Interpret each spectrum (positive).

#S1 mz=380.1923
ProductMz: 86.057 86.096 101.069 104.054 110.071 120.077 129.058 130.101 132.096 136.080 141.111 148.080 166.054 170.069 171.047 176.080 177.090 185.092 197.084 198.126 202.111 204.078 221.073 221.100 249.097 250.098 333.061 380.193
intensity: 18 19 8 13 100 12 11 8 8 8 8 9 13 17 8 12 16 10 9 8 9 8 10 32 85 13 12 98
label: - [C5H12N+] - - [C5H8N3+] [C3H10N3O2+] [C9H7N+•] - - - - - - [C7H10N2O3+•] - [C9H10N3O+] [C11H13O2+] [C8H13N2O3+] - [C14H16N+] - - - - [C11H13N4O3+] - - [C17H26N5O5+ precursor]
Call: Ion C17H26N5O5+, likely [M+H]+ of C17H25N5O5; structure open. Estimated probability 0.80. RT = 1.7 min.
Possible structures for C17H25N5O5 [M+H]+ (probability): COC(=O)C(NC(=O)C(Cc1cnc[nH]1)NC(=O)C1CCC(=O)N1)C(C)C (in silico) 0.05; CCC(C)C(NC(=O)C(Cc1cnc[nH]1)NC(=O)C1CCC(=O)N1)C(=O)O (in silico) 0.03; CC(C)CC(NC(=O)C(Cc1cnc[nH]1)NC(=O)C1CCC(=O)N1)C(=O)O (in silico) 0.03; not listed 0.89

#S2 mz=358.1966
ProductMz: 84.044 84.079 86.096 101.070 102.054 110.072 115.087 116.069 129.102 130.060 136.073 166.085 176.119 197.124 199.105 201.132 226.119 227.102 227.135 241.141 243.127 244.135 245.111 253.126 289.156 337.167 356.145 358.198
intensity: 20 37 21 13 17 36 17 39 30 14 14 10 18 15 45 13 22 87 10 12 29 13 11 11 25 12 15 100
label: [C4H6NO+] - [C5H12N+] [C4H9N2O+] [C4H8NO2+] - [C5H11N2O+] - [C6H13N2O+] [C4H8N3O2+] - [C9H12NO2+] - - - - - [C10H15N2O4+] - - - - [C10H17N2O5+] - - - - [C16H28N3O6+ precursor]
Call: Ion formula probably C16H28N3O6+. Estimated probability 0.60. RT = 1.8 min.
Possible structures for C16H27N3O6 [M+H]+ (probability): Pro-Glu-Ile, CCC(C)C(NC(=O)C(CCC(=O)O)NC(=O)C1CCCN1)C(=O)O 0.20; Ile-Glu-Pro, CCC(C)C(N)C(=O)NC(CCC(=O)O)C(=O)N1CCCC1C(=O)O 0.09; not listed 0.71

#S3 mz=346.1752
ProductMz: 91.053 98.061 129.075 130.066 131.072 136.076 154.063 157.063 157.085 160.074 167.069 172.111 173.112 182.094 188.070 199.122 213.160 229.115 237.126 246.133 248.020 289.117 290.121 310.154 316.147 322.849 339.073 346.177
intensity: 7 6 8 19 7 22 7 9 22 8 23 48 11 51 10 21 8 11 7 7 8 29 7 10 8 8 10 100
label: [C7H7+] [C5H8NO+] - [C9H8N+] [C9H9N+•] [C8H10NO+] [C8H10O3+•] [C9H7N3+•] [C8H13O3+] [C10H10NO+] [C9H11O3+] [C12H14N+] - [C10H14O3+•] [C11H10NO2+] [C13H15N2+] - - [C17H17O+] - - [C15H17N2O4+ loss of C3H7N] - [C18H20N3O2+ loss of 2 H2O] - - - -
Call: Ion formula probably C18H24N3O4+. Estimated probability 0.61. RT = 1.8 min

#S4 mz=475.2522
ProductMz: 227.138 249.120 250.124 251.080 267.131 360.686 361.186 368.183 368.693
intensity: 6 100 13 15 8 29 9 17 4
label: [C11H19N2O3+] - - - - - - - -
Call: The ion is C22H36N4NaO6+. A better scan would help confirm this. Estimated probability 0.93. RT = 1.8 min

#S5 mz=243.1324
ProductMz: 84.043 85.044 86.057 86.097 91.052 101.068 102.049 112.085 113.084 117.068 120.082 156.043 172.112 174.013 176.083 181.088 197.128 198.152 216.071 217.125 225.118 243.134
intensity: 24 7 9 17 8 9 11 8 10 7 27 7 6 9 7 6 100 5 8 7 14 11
label: [C4H6NO+] - - [C5H12N+] - - - - - - - - - - - - [C10H17N2O2+ loss of CH2O2] - - - - [C11H19N2O4+ precursor]
Call: Ion formula probably C11H19N2O4+. Estimated probability 0.65. RT = 1.8 min.
Possible structures for C11H18N2O4 [M+H]+ (probability): Pyroglutamylleucine, CC(C)CC(NC(=O)C1CCC(=O)N1)C(=O)O 0.37; PyroglutamylIsoleucine, CCC(C)C(NC(=O)C1CCC(=O)N1)C(=O)O 0.13; not listed 0.50

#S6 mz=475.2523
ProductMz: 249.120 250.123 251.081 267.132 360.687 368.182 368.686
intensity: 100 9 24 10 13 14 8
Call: The ion is C22H36N4NaO6+. A better scan would help confirm this. Estimated probability 0.92. RT = 1.8 min

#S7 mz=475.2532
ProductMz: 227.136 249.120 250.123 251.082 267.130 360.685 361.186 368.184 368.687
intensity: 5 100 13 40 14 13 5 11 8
label: - - - - - - - [C20H27NNaO4+] -
Call: The ion is C22H36N4NaO6+. A better scan would help confirm this. Estimated probability 0.92. RT = 1.9 min

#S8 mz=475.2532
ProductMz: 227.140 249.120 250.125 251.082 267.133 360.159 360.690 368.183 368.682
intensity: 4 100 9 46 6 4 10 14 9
label: [C14H20NaO+] - - - - - - - -
Call: The ion is C22H36N4NaO6+. A better scan would help confirm this. Estimated probability 0.92. RT = 1.9 min

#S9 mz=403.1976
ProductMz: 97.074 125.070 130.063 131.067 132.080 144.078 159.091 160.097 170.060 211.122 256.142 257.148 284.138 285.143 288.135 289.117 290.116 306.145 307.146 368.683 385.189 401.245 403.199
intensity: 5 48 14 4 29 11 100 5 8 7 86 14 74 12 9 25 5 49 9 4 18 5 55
label: - [C6H9N2O+] - - [C9H10N+] - [C10H11N2+] - [C11H8NO+] [C14H15N2+] [C15H18N3O+] - [C16H18N3O2+] - [C15H18N3O3+] [C15H17N2O4+] [C19H16NO2+] [C15H20N3O4+ loss of C5H7NO] - - [C20H25N4O4+ loss of H2O] - [C20H27N4O5+ precursor]
Call: Tentatively CC(O)C(NC(=O)C(Cc1c[nH]c2ccccc12)NC(=O)C1CCCN1)C(=O)O or a related isomer (C20H26N4O5, [M+H]+). Likely class: Carboxylic acids and derivatives. Estimated probability 0.66. RT = 1.9 min.
Possible structures for C20H26N4O5 [M+H]+ (probability): CC(O)C(NC(=O)C(Cc1c[nH]c2ccccc12)NC(=O)C1CCCN1)C(=O)O 0.66; not listed 0.34

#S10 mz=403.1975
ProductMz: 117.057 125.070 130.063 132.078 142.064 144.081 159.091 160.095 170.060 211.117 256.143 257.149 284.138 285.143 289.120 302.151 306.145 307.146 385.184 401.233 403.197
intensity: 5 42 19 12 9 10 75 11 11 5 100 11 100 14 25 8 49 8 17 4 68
label: - [C6H9N2O+] - - [C10H8N+] [C10H10N+] [C10H11N2+] - [C11H8NO+] [C9H15N4O2+] [C15H18N3O+] - [C16H18N3O2+] - [C18H15N3O+•] - [C15H20N3O4+ loss of C5H7NO] - [C20H25N4O4+ loss of H2O] - [C20H27N4O5+ precursor]
Call: Tentatively CC(O)C(NC(=O)C(Cc1c[nH]c2ccccc12)NC(=O)C1CCCN1)C(=O)O or a related isomer (C20H26N4O5, [M+H]+). Likely class: Carboxylic acids and derivatives. Estimated probability 0.67. RT = 1.9 min.
Possible structures for C20H26N4O5 [M+H]+ (probability): CC(O)C(NC(=O)C(Cc1c[nH]c2ccccc12)NC(=O)C1CCCN1)C(=O)O 0.67; not listed 0.33

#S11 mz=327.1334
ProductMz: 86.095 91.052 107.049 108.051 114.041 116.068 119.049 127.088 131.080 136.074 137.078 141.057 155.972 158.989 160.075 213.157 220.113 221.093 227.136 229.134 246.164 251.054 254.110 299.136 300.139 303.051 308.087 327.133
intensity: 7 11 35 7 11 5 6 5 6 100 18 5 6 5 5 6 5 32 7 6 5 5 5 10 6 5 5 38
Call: Ion C18H19N2O4+, likely [M+H]+ of C18H18N2O4; structure open. RT = 1.9 min

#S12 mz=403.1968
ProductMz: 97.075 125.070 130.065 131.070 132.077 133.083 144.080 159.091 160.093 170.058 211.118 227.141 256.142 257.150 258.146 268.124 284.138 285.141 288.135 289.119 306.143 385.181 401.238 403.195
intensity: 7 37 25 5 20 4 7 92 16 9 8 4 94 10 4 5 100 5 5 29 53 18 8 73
label: [C5H9N2+] [C6H9N2O+] [C9H8N+] - [C4H10N3O2+] - [C10H10N+] [C10H11N2+] - - [C9H15N4O2+] - - [C12H21N2O4+] - - [C16H18N3O2+] - - [C15H17N2O4+] [C15H20N3O4+ loss of C5H7NO] - - [C20H27N4O5+ precursor]
Call: Tentatively CC(O)C(NC(=O)C(Cc1c[nH]c2ccccc12)NC(=O)C1CCCN1)C(=O)O or a related isomer (C20H26N4O5, [M+H]+). Likely class: Carboxylic acids and derivatives. Estimated probability 0.66. RT = 1.9 min.
Possible structures for C20H26N4O5 [M+H]+ (probability): CC(O)C(NC(=O)C(Cc1c[nH]c2ccccc12)NC(=O)C1CCCN1)C(=O)O 0.66; not listed 0.34

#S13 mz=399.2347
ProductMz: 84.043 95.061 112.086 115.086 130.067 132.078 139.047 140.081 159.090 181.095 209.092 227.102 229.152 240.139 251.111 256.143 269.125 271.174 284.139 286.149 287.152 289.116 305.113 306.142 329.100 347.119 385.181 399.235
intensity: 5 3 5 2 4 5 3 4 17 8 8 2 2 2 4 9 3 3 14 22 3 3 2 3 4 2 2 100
label: - [C5H7N2+] [C5H10N3+] [C5H11N2O+] - - - [C6H10N3O+] [C10H11N2+] - [C10H13N2O3+] [C10H15N2O4+] - - [C6H15N6O5+] [C15H18N3O+] - [C12H23N4O3+] [C16H18N3O2+] [C11H20N5O4+] - - - [C15H20N3O4+ loss of C2H11N3O] - - - [C17H31N6O5+ precursor]
Call: Ion C17H31N6O5+, likely [M+H]+ of C17H30N6O5; structure open. Estimated probability 0.78. RT = 1.9 min

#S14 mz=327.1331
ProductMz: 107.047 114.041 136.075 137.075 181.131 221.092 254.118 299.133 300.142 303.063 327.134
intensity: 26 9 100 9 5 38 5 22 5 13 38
label: - - [C8H10NO+] - - [C11H13N2O3+] [C16H16NO2+ loss of C2H3NO2] - - - [C18H19N2O4+ precursor]
Call: Ion C18H19N2O4+, likely [M+H]+ of C18H18N2O4; structure open. Likely class: Carboxylic acids and derivatives. Estimated probability 0.87. RT = 1.9 min.
Possible structures (probability): O=C1NC(Cc2ccc(O)cc2)C(=O)NC1Cc1ccc(O)cc1 as [M+H]+ 0.49; Tyr-Tyr, NC(Cc1ccc(O)cc1)C(=O)NC(Cc1ccc(O)cc1)C(=O)O as [M+H-H2O]+ 0.13; not listed 0.38

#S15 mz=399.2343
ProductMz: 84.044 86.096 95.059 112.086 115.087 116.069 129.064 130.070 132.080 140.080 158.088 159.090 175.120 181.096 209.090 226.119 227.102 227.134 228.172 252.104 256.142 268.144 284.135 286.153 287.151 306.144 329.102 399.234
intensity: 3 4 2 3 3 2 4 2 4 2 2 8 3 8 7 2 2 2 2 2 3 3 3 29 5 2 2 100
label: [C4H6NO+] [C5H12N+] [C5H7N2+] [C5H10N3+] [C5H11N2O+] [C5H10NO2+] - - [C9H10N+] - - [C10H11N2+] - [C9H13N2O2+] [C8H11N5O2+•] [C10H16N3O3+] [C10H15N2O4+] [C6H19N4O5+] - - [C15H18N3O+] [C16H18N3O+] [C11H18N5O4+] - [C15H19N4O2+] [C15H20N3O4+ loss of C2H11N3O] - [C17H31N6O5+ precursor]
Call: Ion C17H31N6O5+, likely [M+H]+ of C17H30N6O5; structure open. Estimated probability 0.77. RT = 1.9 min

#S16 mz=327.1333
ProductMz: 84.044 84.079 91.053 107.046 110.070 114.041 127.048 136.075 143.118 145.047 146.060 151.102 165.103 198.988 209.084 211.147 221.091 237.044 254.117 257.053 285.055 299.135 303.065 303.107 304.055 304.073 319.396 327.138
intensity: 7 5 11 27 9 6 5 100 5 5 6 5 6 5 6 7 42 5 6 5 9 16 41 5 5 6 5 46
label: [C4H6NO+] - - - - - - [C8H10NO+] - - [C9H8NO+] - - - - [C16H19+] [C11H13N2O3+] - [C16H16NO2+ loss of C2H3NO2] [C13H9N2O4+ loss of C5H10] - - - - - - - -
Call: Ion C18H19N2O4+, likely [M+H]+ of C18H18N2O4; structure open. Likely class: Carboxylic acids and derivatives. Estimated probability 0.87. RT = 1.9 min.
Possible structures for C18H18N2O4 [M+H]+ (probability): O=C1NC(Cc2ccc(O)cc2)C(=O)NC1Cc1ccc(O)cc1 0.49; not listed 0.51

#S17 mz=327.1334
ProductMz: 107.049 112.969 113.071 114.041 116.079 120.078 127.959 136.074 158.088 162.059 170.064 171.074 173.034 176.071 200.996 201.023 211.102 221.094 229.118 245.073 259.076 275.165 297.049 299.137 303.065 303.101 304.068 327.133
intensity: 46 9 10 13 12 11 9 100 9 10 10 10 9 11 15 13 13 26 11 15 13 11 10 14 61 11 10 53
label: [C7H7O+] - [C5H9N2O+] - - - - [C8H10NO+] - - - - [C9H5N2O2+] [C10H10NO2+] - - - [C16H13O+] - - - - - [C17H19N2O3+ loss of CO] - - - [C18H19N2O4+ precursor]
Call: Ion C18H19N2O4+, likely [M+H]+ of C18H18N2O4; structure open. Likely class: Carboxylic acids and derivatives. Estimated probability 0.87. RT = 1.9 min.
Possible structures for C18H18N2O4 [M+H]+ (probability): O=C1NC(Cc2ccc(O)cc2)C(=O)NC1Cc1ccc(O)cc1 0.49; 1,4-bis(4-methoxyphenyl)piperazine-2,5-dione, COc1ccc(N2CC(=O)N(c3ccc(OC)cc3)CC2=O)cc1 0.04; 3,6-bis(4-methoxyphenyl)piperazine-2,5-dione, COc1ccc(C2NC(=O)C(c3ccc(OC)cc3)NC2=O)cc1 0.03; not listed 0.44

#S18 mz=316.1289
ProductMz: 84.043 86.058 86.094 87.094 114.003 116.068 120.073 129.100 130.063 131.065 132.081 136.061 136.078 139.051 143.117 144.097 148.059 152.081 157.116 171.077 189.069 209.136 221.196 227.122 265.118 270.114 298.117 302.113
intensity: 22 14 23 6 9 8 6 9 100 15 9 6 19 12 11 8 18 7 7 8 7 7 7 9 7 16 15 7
label: [C4H6NO+] - - - - - - - - - [C9H10N+] [C4H10NO4+] - - - - [C5H10NO4+] [C7H10N3O+] - - [C15H9+] - - - - - [C16H16N3O3+ loss of H2O] [C15H16N3O4+ loss of CH2]
Call: Ion C16H18N3O4+, likely [M+H]+ of C16H17N3O4; structure open. Estimated probability 0.84. RT = 2.0 min

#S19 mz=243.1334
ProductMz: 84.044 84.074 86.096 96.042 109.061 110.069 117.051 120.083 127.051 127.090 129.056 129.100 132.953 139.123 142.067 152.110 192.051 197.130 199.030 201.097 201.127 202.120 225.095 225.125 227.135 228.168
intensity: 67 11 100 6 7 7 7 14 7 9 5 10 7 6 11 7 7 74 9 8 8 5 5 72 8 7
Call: The ion is C11H19N2O4+. A better scan would help confirm this. RT = 2.0 min

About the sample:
Species named by the depositors: Homo sapiens
Mass spectrometer: maXis
Preparation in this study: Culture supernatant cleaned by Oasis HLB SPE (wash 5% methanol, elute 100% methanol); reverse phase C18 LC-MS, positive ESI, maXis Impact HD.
Sample metadata: extract: SPE, 100% methanol elution; setting: anaerobic; medium: brain heart infusion broth; material: culture supernatant; method: C18 reverse phase, positive ESI, maXis Impact HD; strain: Oribacterium sinus F0268
Dataset: HMP cultures full set
